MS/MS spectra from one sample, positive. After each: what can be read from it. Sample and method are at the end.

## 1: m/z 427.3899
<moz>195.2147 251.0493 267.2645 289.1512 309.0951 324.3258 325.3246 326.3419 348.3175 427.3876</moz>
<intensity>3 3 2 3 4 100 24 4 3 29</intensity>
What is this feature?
Best ion formula, uncertain: C25H51N2O3+. This scan alone may not settle the call. (p = 0.72). tR 7.0 min.
Peaks: 427.3876: C25H51N2O3+ precursor | 326.3419: C21H44NO+ | 324.3258: C21H42NO+
Possible structures for C25H50N2O3 [M+H]+ (probability): carboxymethyl-dimethyl-[3-(octadecanoylamino)propyl]azanium, CCCCCCCCCCCCCCCCCC(=O)NCCC[N+](C)(C)CC(=O)[O-] 0.13 | CC(C)CCCCCCCCCCCCCCC(=O)NCCC[N+](C)(C)CC(=O)[O-] 0.03 | not listed 0.84

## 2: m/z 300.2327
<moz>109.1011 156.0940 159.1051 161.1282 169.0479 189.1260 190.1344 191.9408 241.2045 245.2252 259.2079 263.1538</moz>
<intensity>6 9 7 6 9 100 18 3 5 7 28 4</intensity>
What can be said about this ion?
Best ion formula, uncertain: C20H30NO+. (p = 0.61). tR 7.0 min.
Peaks: 245.2252: C18H29+ loss of C2HNO | 189.1260: C13H17O+ | 109.1011: C8H13+

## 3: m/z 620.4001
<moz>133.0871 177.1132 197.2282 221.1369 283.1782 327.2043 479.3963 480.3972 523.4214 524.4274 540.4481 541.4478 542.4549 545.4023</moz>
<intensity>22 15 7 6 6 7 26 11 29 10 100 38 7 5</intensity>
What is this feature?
Best ion formula, uncertain: C28H62NO11S+. Another ion of the same compound would help confirm this. tR 6.9 min.

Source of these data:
Sample origin: Homo sapiens
MS platform: maXis
Preparation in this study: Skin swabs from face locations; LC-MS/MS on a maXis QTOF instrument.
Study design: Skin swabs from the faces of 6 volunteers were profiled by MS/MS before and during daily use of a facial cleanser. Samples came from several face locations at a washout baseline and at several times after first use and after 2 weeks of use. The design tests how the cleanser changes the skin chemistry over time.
Material: Colgate facial cleanser product, diluted 1 to 10
Run type: standard
Project: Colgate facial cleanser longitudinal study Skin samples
